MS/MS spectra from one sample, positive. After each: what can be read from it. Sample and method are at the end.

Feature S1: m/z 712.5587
81.070, 4; 83.049, 4; 83.086, 13 <C6H11+>; 85.065, 4 <C5H9O+>; 85.101, 100 <C6H13+>; 87.044, 57 <C4H7O2+>; 87.081, 10 <C5H11O+>; 89.060, 89; 95.086, 5 <C7H11+>; 97.101, 24 <C7H13+>; 99.117, 17 <C7H15+>; 109.102, 5 <C8H13+>; 111.117, 13 <C8H15+>; 113.132, 9 <C8H17+>; 117.091, 20 <C6H13O2+>; 127.148, 6 <C9H19+>; 129.090, 4; 131.107, 3; 133.086, 14; 135.102, 3; 169.195, 12 <C12H25+>; 175.133, 10 <C9H19O3+>; 191.127, 5 <C9H19O4+>; 213.221, 13 <C14H29O+>; 257.248, 9 <C16H33O2+>; 301.274, 28 <C18H37O3+>; 359.318, 4; 712.566, 18 <C37H78NO11+ (precursor)>
ID: C37H78NO11+; most likely C37H74O11 as [M+NH4]+. No structure assigned. Elutes at 499 s.

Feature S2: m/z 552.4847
83.086, 5 <C6H11+>; 85.065, 1; 85.101, 27 <C6H13+>; 87.044, 11 <C4H7O2+>; 87.081, 3; 89.060, 100; 91.076, 1; 97.101, 6 <C7H13+>; 99.117, 3; 107.070, 2; 111.117, 3; 113.133, 1; 117.091, 3; 125.133, 1; 129.091, 1; 131.107, 14 <C7H15O2+>; 147.102, 4; 285.279, 13 <C18H37O2+>; 343.321, 10; 535.458, 2
ID: C30H66NO7+; most likely C30H62O7 as [M+NH4]+. No structure assigned. Class: Organooxygen compounds. Elutes at 496 s.
Structure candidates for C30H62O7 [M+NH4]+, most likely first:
  CCCCCCCCCCCCCCOCC(C)OCC(C)OCC(C)OCC(C)OCCOCCO (7%)
  CCCCCCCCCCCCCCOCCOCCOCC(C)OCC(C)OCC(C)OCC(C)O (in silico) (4%)
  not listed (89%)

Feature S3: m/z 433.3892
81.070, 2; 83.086, 21 <C6H11+>; 85.065, 1; 85.101, 100 <C6H13+>; 87.081, 27 <C5H11O+>; 97.101, 24 <C7H13+>; 99.117, 9 <C7H15+>; 101.060, 2; 103.076, 32 <C5H11O2+>; 109.026, 2; 111.117, 12 <C8H15+>; 113.133, 4 <C8H17+>; 117.091, 2; 125.133, 4; 127.148, 3; 139.148, 2; 141.164, 2; 155.179, 2; 197.227, 2; 241.254, 3; 299.295, 11 <C19H39O2+>; 357.338, 2; 433.391, 2 <C25H53O5+ (precursor)>
ID: Tentative composition C25H53O5+. Elutes at 491 s.

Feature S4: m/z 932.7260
83.086, 5 <C6H11+>; 85.101, 42 <C6H13+>; 87.044, 13 <C4H7O2+>; 87.081, 3; 89.060, 100 <C4H9O2+>; 97.101, 11 <C7H13+>; 99.117, 6 <C7H15+>; 111.117, 7 <C8H15+>; 113.132, 2; 117.091, 25 <C6H13O2+>; 127.148, 2; 129.091, 3; 131.071, 2; 131.107, 4 <C7H15O2+>; 133.086, 17 <C6H13O3+>; 161.118, 4 <C8H17O3+>; 169.195, 2; 175.097, 2; 175.133, 4; 177.112, 11 <C8H17O4+>; 213.221, 2; 221.138, 2; 241.257, 1; 257.248, 10 <C16H33O2+>; 285.279, 3; 301.274, 4 <C18H37O3+>; 713.034, 2; 835.496, 2
ID: C48H102NO15+; most likely C48H98O15 as [M+NH4]+. No structure assigned. Elutes at 493 s.

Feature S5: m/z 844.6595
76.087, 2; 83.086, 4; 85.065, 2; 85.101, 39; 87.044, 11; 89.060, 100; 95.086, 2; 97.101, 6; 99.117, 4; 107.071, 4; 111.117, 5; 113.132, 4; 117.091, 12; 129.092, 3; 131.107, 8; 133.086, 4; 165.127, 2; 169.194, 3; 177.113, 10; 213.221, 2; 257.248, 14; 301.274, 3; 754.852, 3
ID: Small ions: 131.107 C7H15O2+, 117.091 C6H13O2+, 111.117 C8H15+, 97.101 C7H13+, 89.060 C4H9O2+, 87.044 C4H7O2+, 85.101 C6H13+. Commonly read as 89.060 (polyethylene glycol unit), though other structures fit. Elutes at 496 s.

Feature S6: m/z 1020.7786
83.086, 6 <C6H11+>; 85.065, 5 <C5H9O+>; 85.101, 44 <C6H13+>; 87.044, 24 <C4H7O2+>; 89.060, 100 <C4H9O2+>; 97.102, 10 <C7H13+>; 99.117, 3; 108.027, 3; 111.117, 5 <C8H15+>; 112.905, 2; 113.060, 3; 113.133, 5 <C8H17+>; 115.076, 3; 115.112, 11 <C7H15O+>; 117.091, 34 <C6H13O2+>; 129.091, 3; 131.070, 3; 133.086, 29 <C6H13O3+>; 133.110, 2; 161.118, 5 <C8H17O3+>; 173.153, 26 <C10H21O2+>; 175.133, 5 <C9H19O3+>; 177.113, 13 <C8H17O4+>; 197.228, 4; 231.920, 3; 272.776, 3; 285.280, 9 <C18H37O2+>; 463.031, 3
ID: C52H110NO17+; most likely C52H106O17 as [M+NH4]+. No structure assigned. Elutes at 491 s.

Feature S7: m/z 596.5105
83.086, 20 <C6H11+>; 85.101, 100 <C6H13+>; 87.044, 10 <C4H7O2+>; 87.081, 23 <C5H11O+>; 89.060, 46; 97.101, 30 <C7H13+>; 99.117, 14 <C7H15+>; 103.075, 23 <C5H11O2+>; 111.117, 19 <C8H15+>; 113.133, 8 <C8H17+>; 117.091, 18 <C6H13O2+>; 125.133, 7 <C9H17+>; 127.148, 4 <C9H19+>; 131.070, 3; 131.107, 2; 133.086, 8; 135.102, 3; 169.195, 5 <C12H25+>; 175.133, 11 <C9H19O3+>; 191.128, 3; 197.226, 5 <C14H29+>; 213.222, 4; 241.253, 9 <C16H33O+>; 271.264, 26 <C17H35O2+>; 285.279, 7 <C18H37O2+>; 329.305, 33; 387.347, 4; 579.481, 4
ID: [M+NH4]+ of C32H66O8; a weak lead is CCCCCCCCCCCCCCCOCC(C)OCC(C)OCC(C)OCCOCCOCCOCCO or something close to it. Elutes at 494 s.

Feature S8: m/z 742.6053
83.086, 11 <C6H11+>; 85.065, 2; 85.101, 100 <C6H13+>; 87.044, 16 <C4H7O2+>; 87.081, 8 <C5H11O+>; 89.060, 84; 97.101, 23 <C7H13+>; 99.117, 15 <C7H15+>; 103.076, 3; 111.117, 15 <C8H15+>; 113.133, 10 <C8H17+>; 117.091, 30 <C6H13O2+>; 125.133, 3; 127.148, 4; 129.091, 2; 131.070, 4; 131.107, 4 <C7H15O2+>; 133.086, 13; 135.102, 4 <C6H15O3+>; 145.123, 2; 169.195, 10 <C12H25+>; 175.133, 12 <C9H19O3+>; 191.128, 4 <C9H19O4+>; 213.222, 12 <C14H29O+>; 257.248, 11 <C16H33O2+>; 301.274, 31 <C18H37O3+>; 329.305, 3; 359.316, 5 <C21H43O4+>
ID: C39H84NO11+; most likely C39H80O11 as [M+NH4]+. No structure assigned. Elutes at 491 s.

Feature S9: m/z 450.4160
81.070, 2; 83.086, 21 <C6H11+>; 85.101, 100 <C6H13+>; 87.081, 38 <C5H11O+>; 95.085, 2; 97.101, 33 <C7H13+>; 99.117, 11 <C7H15+>; 101.060, 2; 103.076, 45 <C5H11O2+>; 111.117, 16 <C8H15+>; 113.133, 6 <C8H17+>; 117.091, 4 <C6H13O2+>; 125.133, 7 <C9H17+>; 127.148, 5 <C9H19+>; 141.164, 4; 143.107, 2; 197.226, 5 <C14H29+>; 241.253, 8 <C16H33O+>; 253.890, 2; 299.295, 46; 317.056, 2; 357.337, 9 <C22H45O3+ (loss of C3H11NO2)>; 390.798, 2; 433.388, 19 <C25H53O5+ (loss of NH3)>; 447.350, 2
ID: C25H56NO5+; most likely C25H52O5 as [M+NH4]+. No structure assigned. Elutes at 491 s.

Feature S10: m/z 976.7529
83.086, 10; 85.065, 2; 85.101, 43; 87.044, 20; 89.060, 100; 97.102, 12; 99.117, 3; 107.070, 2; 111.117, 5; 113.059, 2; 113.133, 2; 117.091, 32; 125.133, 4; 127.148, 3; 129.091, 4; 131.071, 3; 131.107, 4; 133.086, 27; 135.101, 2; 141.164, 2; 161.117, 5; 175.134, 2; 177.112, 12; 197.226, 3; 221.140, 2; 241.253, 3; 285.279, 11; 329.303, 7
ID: Small ions: 161.117 C8H17O3+, 133.086 C6H13O3+, 117.091 C6H13O2+, 97.102 C7H13+, 89.060 C4H9O2+, 87.044 C4H7O2+, 85.101 C6H13+, 83.086 C6H11+. Commonly read as 133.086 (polyethylene glycol unit), 89.060 (polyethylene glycol unit), though other structures fit. Elutes at 494 s.

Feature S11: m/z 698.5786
83.086, 6 <C6H11+>; 85.065, 1; 85.101, 34 <C6H13+>; 87.044, 9 <C4H7O2+>; 87.081, 3; 89.060, 100; 91.075, 1; 97.101, 8 <C7H13+>; 99.117, 4 <C7H15+>; 107.070, 1; 111.117, 4 <C8H15+>; 113.133, 3; 117.091, 7 <C6H13O2+>; 125.132, 2; 127.148, 1; 129.091, 2; 131.107, 14 <C7H15O2+>; 133.086, 3; 175.133, 3; 177.112, 8; 197.226, 1; 235.155, 1; 241.254, 1; 257.248, 5 <C16H33O2+>; 285.279, 16 <C18H37O2+>; 315.290, 4; 329.306, 3; 698.580, 1 <C37H80NO10+ (precursor)>
ID: C37H80NO10+; most likely C37H76O10 as [M+NH4]+. No structure assigned. Elutes at 499 s.
Structure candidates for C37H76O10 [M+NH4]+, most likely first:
  CCCCCCCCCCCCCCOCC(C)OCC(C)OCC(C)OCC(C)OCC(C)OCCOCCOCCOCCO (10%)
  not listed (90%)

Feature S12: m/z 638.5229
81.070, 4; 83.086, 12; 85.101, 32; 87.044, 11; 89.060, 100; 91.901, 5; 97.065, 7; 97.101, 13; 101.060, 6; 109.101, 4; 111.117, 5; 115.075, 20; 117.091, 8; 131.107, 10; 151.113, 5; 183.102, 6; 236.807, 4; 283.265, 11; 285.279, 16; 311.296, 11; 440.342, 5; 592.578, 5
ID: Candidate ion formulas, none certain: C34H72NO9+, score 0.21. Small ions: 131.107 C7H15O2+, 117.091 C6H13O2+, 115.075 C6H11O2+, 111.117 C8H15+, 101.060 C5H9O2+, 97.101 C7H13+, 97.065 C6H9O+, 89.060 C4H9O2+, 87.044 C4H7O2+, 85.101 C6H13+, 83.086 C6H11+. Commonly read as 89.060 (polyethylene glycol unit), though other structures fit. Elutes at 493 s.

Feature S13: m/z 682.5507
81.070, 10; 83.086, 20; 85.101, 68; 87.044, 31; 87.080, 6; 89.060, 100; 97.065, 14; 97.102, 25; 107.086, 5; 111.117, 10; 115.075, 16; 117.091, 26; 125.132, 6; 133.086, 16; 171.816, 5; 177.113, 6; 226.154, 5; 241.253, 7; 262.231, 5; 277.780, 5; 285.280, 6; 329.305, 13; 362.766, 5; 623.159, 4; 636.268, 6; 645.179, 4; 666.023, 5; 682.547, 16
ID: Small ions: 133.086 C6H13O3+, 125.132 C9H17+, 117.091 C6H13O2+, 115.075 C6H11O2+, 111.117 C8H15+, 97.102 C7H13+, 97.065 C6H9O+, 89.060 C4H9O2+, 87.080 C5H11O+, 87.044 C4H7O2+, 85.101 C6H13+, 83.086 C6H11+, 81.070 C6H9+. Commonly read as 133.086 (polyethylene glycol unit), 89.060 (polyethylene glycol unit), though other structures fit. Elutes at 490 s.

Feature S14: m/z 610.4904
81.070, 1; 83.086, 6 <C6H11+>; 85.101, 31 <C6H13+>; 87.044, 29 <C4H7O2+>; 87.081, 3; 89.060, 100; 97.101, 7 <C7H13+>; 99.117, 2; 107.070, 2; 111.117, 5 <C8H15+>; 113.133, 2; 117.091, 2; 125.132, 1; 127.148, 1; 129.091, 3; 131.107, 13 <C7H15O2+>; 133.086, 3; 147.102, 2; 149.116, 1; 169.194, 1; 177.112, 5; 241.253, 1; 257.247, 10 <C16H33O2+>; 283.263, 2; 285.279, 10 <C18H37O2+>; 315.289, 9 <C19H39O3+>; 565.477, 1; 610.495, 9 <C32H68NO9+ (precursor)>
ID: Tentative composition C32H68NO9+. Elutes at 495 s.
Structure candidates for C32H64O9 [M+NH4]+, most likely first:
  C=CCOCCOCCOCCOCCOCCOCCOCCOCCOCCCCCCCCCCCCC (24%)
  not listed (76%)

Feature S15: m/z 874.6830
83.086, 11 <C6H11+>; 85.065, 2; 85.101, 46 <C6H13+>; 87.044, 18 <C4H7O2+>; 87.081, 2; 89.060, 100 <C4H9O2+>; 97.101, 12 <C7H13+>; 99.117, 4; 107.070, 2; 111.117, 7 <C8H15+>; 113.132, 2; 117.091, 29 <C6H13O2+>; 125.133, 3; 127.148, 2; 129.091, 4; 131.071, 2; 131.107, 4; 133.086, 23 <C6H13O3+>; 135.101, 2; 161.118, 5 <C8H17O3+>; 173.118, 2; 175.133, 2; 177.112, 13 <C8H17O4+>; 197.227, 2; 221.138, 2; 241.253, 4; 285.279, 13 <C18H37O2+>; 329.305, 8 <C20H41O3+>
ID: C45H96NO14+; most likely C45H92O14 as [M+NH4]+. No structure assigned. Class: Organooxygen compounds. Elutes at 487 s.
Structure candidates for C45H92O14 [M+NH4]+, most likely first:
  CCCCCCCCCCCCCCOCCOCCOCCOCC(C)OCC(C)OCC(C)OCC(C)OCC(C)OCCOCCOCCOCCOCCO (in silico) (9%)
  CCCCCCCCCCCCCCOCCOCCOCC(C)OCC(C)OCC(C)OCC(C)OCC(C)OCCOCCOCCOCCOCCOCCO (in silico) (3%)
  not listed (88%)

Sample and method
Organism listed for the study: Homo sapiens
Mass spectrometer: Q Exactive
Preparation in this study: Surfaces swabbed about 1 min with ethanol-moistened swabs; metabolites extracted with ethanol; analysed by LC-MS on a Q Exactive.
Setting: house
Material: surface swab
Extract: ethanol
Project: Homechem LCMS data
